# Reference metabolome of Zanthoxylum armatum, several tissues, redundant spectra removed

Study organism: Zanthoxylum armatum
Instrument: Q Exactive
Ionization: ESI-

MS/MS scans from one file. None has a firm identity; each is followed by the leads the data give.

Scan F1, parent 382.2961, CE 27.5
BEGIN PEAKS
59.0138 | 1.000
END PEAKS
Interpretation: Small ions: 59.0138 C2H3O2-. Tentative formulas, best first: C22H40NO4- 0.85. If right, neutral C22H41NO4, [M-H]-. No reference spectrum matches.

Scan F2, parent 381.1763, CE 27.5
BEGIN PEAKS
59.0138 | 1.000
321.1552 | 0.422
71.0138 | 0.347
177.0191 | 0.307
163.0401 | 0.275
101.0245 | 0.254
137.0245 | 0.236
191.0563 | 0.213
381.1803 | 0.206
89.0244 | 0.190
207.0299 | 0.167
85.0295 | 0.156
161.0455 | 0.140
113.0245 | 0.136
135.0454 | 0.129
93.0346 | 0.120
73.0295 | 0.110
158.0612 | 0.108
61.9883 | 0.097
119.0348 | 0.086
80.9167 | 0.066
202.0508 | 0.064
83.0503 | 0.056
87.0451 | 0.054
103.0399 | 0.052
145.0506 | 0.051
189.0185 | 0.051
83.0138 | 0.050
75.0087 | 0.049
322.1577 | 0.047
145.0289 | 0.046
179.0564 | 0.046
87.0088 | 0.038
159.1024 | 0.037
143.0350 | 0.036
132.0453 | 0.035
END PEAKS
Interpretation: Tentative composition C16H29O10-. Estimated probability 0.81.
Peak formulas, by exact mass: 381.1803 C16H29O10- (precursor); 321.1552 C14H25O8- (loss of C2H4O2); 207.0299 C10H7O5- (loss of C6H22O5); 191.0563 C7H11O6- (loss of C9H18O4); 179.0564 C6H11O6-; 177.0191 C9H5O4-; 163.0401 C9H7O3-; 161.0455 C6H9O5-; 145.0506 C6H9O4-; 145.0289 C9H5O2-; 137.0245 C7H5O3-; 135.0454 C8H7O2-; 119.0348 C4H7O4-; 113.0245 C5H5O3-; 103.0399 C4H7O3-; 101.0245 C4H5O3-; 93.0346 C6H5O-; 89.0244 C3H5O3-; 87.0451 C4H7O2-; 85.0295 C4H5O2-; 83.0503 C5H7O-; 83.0138 C4H3O2-; 75.0087 C2H3O3-; 73.0295 C3H5O2-; 71.0138 C3H3O2-; 59.0138 C2H3O2-

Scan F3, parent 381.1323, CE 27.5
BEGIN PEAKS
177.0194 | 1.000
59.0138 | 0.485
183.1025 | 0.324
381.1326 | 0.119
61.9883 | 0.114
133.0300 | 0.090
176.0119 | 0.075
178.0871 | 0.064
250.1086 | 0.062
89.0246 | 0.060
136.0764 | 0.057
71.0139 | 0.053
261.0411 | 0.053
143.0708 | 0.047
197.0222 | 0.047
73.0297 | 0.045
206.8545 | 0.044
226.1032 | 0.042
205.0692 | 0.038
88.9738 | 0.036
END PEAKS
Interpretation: Small ions: 89.0246 C3H5O3-, 71.0139 C3H3O2-, 59.0138 C2H3O2-. No confident formula. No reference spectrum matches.

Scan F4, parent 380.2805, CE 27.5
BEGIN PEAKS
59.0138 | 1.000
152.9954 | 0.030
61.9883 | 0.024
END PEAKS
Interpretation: Tentative composition C22H38NO4-. Estimated probability 0.58.
Peak formulas, by exact mass: 59.0138 C2H3O2-

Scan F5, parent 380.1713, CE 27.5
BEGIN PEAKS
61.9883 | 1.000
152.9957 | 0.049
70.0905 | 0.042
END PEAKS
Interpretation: Tentative composition C19H26NO7-. Estimated probability 0.81.

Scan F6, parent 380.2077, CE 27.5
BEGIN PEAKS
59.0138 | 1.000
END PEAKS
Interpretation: Likely formula C20H31NO6 ([M-H]-, ion C20H30NO6-). Estimated probability 0.86.
Peak formulas, by exact mass: 59.0138 C2H3O2-

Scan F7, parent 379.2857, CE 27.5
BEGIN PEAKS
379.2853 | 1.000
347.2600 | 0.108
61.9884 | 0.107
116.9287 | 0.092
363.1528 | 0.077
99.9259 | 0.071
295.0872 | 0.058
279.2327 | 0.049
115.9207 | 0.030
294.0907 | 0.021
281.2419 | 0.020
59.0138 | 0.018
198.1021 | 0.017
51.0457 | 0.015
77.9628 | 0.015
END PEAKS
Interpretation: Tentative composition C23H39O4-.

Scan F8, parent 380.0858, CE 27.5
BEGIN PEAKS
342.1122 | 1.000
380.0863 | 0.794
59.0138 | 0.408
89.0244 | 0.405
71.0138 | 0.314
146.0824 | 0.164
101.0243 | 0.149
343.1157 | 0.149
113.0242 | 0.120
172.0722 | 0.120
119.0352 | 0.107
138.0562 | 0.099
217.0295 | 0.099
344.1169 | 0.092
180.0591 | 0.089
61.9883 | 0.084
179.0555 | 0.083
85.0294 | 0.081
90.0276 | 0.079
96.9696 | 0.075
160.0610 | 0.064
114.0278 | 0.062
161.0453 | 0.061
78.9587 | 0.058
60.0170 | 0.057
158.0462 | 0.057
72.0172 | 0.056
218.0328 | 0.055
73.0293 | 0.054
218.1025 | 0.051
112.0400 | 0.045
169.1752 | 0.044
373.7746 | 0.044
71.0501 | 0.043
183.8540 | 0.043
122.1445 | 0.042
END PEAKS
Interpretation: Small ions: 158.0462 C6H8NO4-, 146.0824 C6H12NO3-, 138.0562 C7H8NO2-, 119.0352 C4H7O4-, 113.0242 C5H5O3-, 101.0243 C4H5O3-, 89.0244 C3H5O3-, 85.0294 C4H5O2-, 73.0293 C3H5O2-, 71.0138 C3H3O2-, 59.0138 C2H3O2-. No confident formula. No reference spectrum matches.

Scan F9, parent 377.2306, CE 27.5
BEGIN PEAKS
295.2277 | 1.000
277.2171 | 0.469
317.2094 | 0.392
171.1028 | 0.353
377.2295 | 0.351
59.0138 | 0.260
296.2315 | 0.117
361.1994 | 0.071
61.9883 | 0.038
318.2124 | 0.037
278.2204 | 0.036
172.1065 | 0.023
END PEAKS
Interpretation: Losses from the precursor: C2H4O2 to 317.2094. Small ions: 171.1028 C9H15O3-, 59.0138 C2H3O2-. No confident formula. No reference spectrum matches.

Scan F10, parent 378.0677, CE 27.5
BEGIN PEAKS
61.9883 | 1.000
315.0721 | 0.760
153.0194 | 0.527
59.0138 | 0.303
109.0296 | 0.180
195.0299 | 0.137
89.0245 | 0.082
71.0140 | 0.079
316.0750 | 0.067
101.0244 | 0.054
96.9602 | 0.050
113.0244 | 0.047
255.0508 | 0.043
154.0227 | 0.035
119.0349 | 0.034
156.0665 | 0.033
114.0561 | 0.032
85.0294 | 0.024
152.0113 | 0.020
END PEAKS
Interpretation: Small ions: 109.0296 C6H5O2-, 101.0244 C4H5O3-, 89.0245 C3H5O3-, 71.0140 C3H3O2-, 59.0138 C2H3O2-. No confident formula. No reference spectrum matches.

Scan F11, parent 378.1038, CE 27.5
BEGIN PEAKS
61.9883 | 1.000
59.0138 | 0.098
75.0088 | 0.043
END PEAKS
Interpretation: Tentative formulas, best first: C14H20NO11- 0.85. Under C14H20NO11-: fragment formulas: 75.0088 C2H3O3-, 59.0138 C2H3O2-. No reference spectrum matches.

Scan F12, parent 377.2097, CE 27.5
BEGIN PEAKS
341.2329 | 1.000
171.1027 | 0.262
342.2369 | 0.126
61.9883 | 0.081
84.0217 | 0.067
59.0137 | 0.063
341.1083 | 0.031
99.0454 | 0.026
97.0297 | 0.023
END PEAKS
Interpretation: Losses from the precursor: HCl to 341.2329. Small ions: 171.1027 C9H15O3-, 59.0137 C2H3O2-. No confident formula. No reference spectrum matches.

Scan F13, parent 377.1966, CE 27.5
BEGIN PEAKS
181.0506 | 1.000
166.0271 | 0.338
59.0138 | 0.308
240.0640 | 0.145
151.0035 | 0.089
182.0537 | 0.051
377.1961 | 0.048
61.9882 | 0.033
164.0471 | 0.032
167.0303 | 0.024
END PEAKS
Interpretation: Tentative composition C21H29O6-. Estimated probability 0.89.
Peak formulas, by exact mass: 377.1961 C21H29O6- (precursor); 240.0640 C11H12O6-•; 181.0506 C9H9O4- (loss of C12H20O2); 166.0271 C8H6O4-•; 59.0138 C2H3O2-

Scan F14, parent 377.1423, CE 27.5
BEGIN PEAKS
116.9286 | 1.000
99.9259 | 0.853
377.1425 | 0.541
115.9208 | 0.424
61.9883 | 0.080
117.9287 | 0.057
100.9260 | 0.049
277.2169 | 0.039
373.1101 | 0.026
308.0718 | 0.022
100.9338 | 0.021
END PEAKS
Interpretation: Reads as iron adduct ion (FeC16H32NO3Cl-). Estimated probability 0.59.

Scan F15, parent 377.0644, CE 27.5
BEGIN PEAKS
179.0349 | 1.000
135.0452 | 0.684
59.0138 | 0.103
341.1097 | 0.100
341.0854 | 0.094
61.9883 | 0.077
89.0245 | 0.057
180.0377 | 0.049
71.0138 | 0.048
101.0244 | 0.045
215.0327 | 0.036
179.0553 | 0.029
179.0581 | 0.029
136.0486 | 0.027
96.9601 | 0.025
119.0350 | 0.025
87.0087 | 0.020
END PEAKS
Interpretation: Likely formula C15H18O9 ([M+Cl]-, ion C15H18ClO9-). Estimated probability 0.89.
Peak formulas, by exact mass: 179.0349 C9H7O4- (loss of C6H11ClO5); 135.0452 C8H7O2-; 101.0244 C4H5O3-; 89.0245 C3H5O3-; 71.0138 C3H3O2-; 59.0138 C2H3O2-

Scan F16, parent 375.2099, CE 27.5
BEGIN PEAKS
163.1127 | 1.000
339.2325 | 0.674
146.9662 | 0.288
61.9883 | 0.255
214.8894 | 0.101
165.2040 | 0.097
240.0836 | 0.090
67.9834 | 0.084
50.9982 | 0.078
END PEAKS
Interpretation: Tentative composition C23H32ClO2-.
